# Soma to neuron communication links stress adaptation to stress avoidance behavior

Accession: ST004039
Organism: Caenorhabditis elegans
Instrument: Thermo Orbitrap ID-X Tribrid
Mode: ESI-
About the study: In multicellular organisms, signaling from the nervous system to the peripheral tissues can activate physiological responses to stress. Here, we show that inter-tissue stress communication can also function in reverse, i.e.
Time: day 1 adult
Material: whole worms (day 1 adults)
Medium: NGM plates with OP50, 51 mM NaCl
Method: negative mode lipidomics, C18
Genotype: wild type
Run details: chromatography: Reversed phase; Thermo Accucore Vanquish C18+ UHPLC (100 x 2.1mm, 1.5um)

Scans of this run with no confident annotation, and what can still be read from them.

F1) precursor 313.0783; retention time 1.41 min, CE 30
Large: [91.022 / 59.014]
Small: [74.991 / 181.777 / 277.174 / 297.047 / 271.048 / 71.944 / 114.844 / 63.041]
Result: Ranked ion formulas (unconfirmed): C11H21O6S2- 0.73. The first would be C11H22O6S2 as [M-H]-. Assuming C11H21O6S2-: assigned ions: 297.047 C10H17O6S2-, 91.022 C3H7OS-, 74.991 C2H3OS-, 59.014 C2H3O2-. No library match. The spectrum may be mixed.

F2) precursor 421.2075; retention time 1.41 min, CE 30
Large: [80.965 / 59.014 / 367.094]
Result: Best ion formula, uncertain: C19H33O10-. This scan alone may not settle the call. Much of the strong signal is not assigned to this ion. The spectrum may be mixed.

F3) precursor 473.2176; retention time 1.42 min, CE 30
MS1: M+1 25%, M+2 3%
Large: [59.014 [C2H3O2-]]
Small: [87.009 / 133.066 / 85.030 / 143.071 / 61.988 / 145.051]
Result: Best ion formula, uncertain: C26H33O8-. This scan alone may not settle the call. Estimated probability 0.82.

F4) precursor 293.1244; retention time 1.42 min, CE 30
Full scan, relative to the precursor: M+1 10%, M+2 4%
Large: [59.014 [C2H3O2-] / 233.104 [C10H17O6- (C2H4O2 lost)]]
Small: [193.160 / 217.073 / 249.186 / 233.073 / 163.004 / 275.201]
Result: Best ion formula, uncertain: C12H21O8-. This ion alone may not settle the call. Estimated probability 0.84.

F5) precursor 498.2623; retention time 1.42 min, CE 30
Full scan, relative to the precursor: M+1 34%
Large: [498.261 [C25H41NO7P- (precursor)] / 171.007 [C3H8O6P-] / 61.988 / 112.986 / 152.996 [C3H6O5P-] / 78.959 [O3P-] / 486.576]
Small: [265.081]
Result: Best ion formula, uncertain: C25H41NO7P-. Estimated probability 0.89.

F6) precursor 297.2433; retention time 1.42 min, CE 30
Large: [297.244 [C18H33O3- (precursor)]]
Small: [121.030 / 57.034 [C3H5O-] / 87.009 [C3H3O3-]]
Result: Best ion formula, uncertain: C18H33O3-. Estimated probability 0.89. The spectrum may be mixed.
Structure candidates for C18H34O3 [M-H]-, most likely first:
- 0.25 methyl 2-tetradecyloxirane-2-carboxylate, CCCCCCCCCCCCCCC1(C(=O)OC)CO1
- 0.75 none of these

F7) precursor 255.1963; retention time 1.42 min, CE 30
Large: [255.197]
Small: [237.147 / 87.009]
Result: Best ion formula, uncertain: C15H27O3-. This scan alone may not settle the call. The spectrum may be mixed.

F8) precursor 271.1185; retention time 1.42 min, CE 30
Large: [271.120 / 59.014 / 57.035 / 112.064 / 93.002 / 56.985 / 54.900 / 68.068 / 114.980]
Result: Best ion formula, uncertain: C13H19O6-. This scan alone may not settle the call. The spectrum may be mixed.
